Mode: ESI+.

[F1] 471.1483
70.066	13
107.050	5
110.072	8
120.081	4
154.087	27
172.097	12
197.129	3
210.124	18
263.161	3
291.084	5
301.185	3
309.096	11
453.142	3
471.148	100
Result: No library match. No formula scored well. Precursor loses C6H10O5 to 309.096. Small ions: 120.081 C8H10N+, 110.072 C5H8N3+, 107.050 C7H7O+, 70.066 C4H8N+. Often a marker: 110.072 (histidine immonium), 70.066 (proline immonium); isomers are possible. Elutes at 4.3 min.

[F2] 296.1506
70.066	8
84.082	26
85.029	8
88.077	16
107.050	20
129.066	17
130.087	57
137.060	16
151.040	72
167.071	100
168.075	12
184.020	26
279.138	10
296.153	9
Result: C15H22NO5+; most likely C15H21NO5 as [M+H]+. No structure assigned. (p = 0.76). Elutes at 4.3 min.
Annotated peaks: 296.153 C15H22NO5+ precursor | 167.071 C9H11O3+ | 151.040 C8H7O3+ | 137.060 C8H9O2+ | 130.087 C6H12NO2+ | 107.050 C7H7O+ | 88.077 C4H10NO+ | 85.029 C4H5O2+ | 84.082 C5H10N+ | 70.066 C4H8N+

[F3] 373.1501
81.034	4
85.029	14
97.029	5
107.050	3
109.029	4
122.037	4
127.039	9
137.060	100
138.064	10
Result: C17H25O9+; most likely C17H24O9 as [M+H]+. No structure assigned. (p = 0.82). Elutes at 4.3 min.
Annotated peaks: 137.060 C8H9O2+ | 127.039 C6H7O3+ | 97.029 C5H5O2+ | 85.029 C4H5O2+ | 81.034 C5H5O+

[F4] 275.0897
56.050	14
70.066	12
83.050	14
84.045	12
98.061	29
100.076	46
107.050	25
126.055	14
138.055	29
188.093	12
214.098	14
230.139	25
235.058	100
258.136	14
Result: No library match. No formula scored well. Small ions: 138.055 C7H8NO2+, 126.055 C6H8NO2+, 107.050 C7H7O+, 100.076 C5H10NO+, 98.061 C5H8NO+, 84.045 C4H6NO+, 83.050 C5H7O+, 70.066 C4H8N+. Elutes at 4.3 min.

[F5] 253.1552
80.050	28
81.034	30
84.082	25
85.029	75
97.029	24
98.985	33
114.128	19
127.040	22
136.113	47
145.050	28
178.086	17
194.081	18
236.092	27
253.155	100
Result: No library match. No formula scored well. Precursor loses C3H9N to 194.081. Small ions: 136.113 C9H14N+, 127.040 C6H7O3+, 114.128 C7H16N+, 97.029 C5H5O2+, 85.029 C4H5O2+, 84.082 C5H10N+, 81.034 C5H5O+, 80.050 C5H6N+. Often a marker: 84.082 (lysine or pipecolate immonium); isomers are possible. Elutes at 4.2 min.

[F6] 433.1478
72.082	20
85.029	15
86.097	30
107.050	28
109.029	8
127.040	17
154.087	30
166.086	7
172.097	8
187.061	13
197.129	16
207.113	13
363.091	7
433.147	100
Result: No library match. No formula scored well. Small ions: 154.087 C8H12NO2+, 127.040 C6H7O3+, 109.029 C6H5O2+, 107.050 C7H7O+, 86.097 C5H12N+, 85.029 C4H5O2+, 72.082 C4H10N+. Often a marker: 86.097 (leucine or isoleucine immonium); isomers are possible. Elutes at 4.3 min.

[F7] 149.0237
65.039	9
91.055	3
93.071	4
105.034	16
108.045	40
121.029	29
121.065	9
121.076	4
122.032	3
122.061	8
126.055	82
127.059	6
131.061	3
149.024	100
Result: Ion formula C8H5O3+; adduct and structure open. A better scan would help confirm this. Elutes at 4.2 min.

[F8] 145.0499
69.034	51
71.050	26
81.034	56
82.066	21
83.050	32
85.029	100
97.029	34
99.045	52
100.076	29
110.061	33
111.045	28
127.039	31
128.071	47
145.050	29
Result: Ion formula C6H9O4+; adduct and structure open. A better scan would help confirm this. (p = 0.98). Elutes at 4.2 min.
Annotated peaks: 145.050 C6H9O4+ precursor | 127.039 C6H7O3+ | 99.045 C5H7O2+ | 97.029 C5H5O2+ | 85.029 C4H5O2+ | 83.050 C5H7O+ | 81.034 C5H5O+ | 71.050 C4H7O+ | 69.034 C4H5O+

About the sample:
Organism or sample type: Cyrtopodium glutiniferum
Acquired on: Q Exactive Plus
Preparation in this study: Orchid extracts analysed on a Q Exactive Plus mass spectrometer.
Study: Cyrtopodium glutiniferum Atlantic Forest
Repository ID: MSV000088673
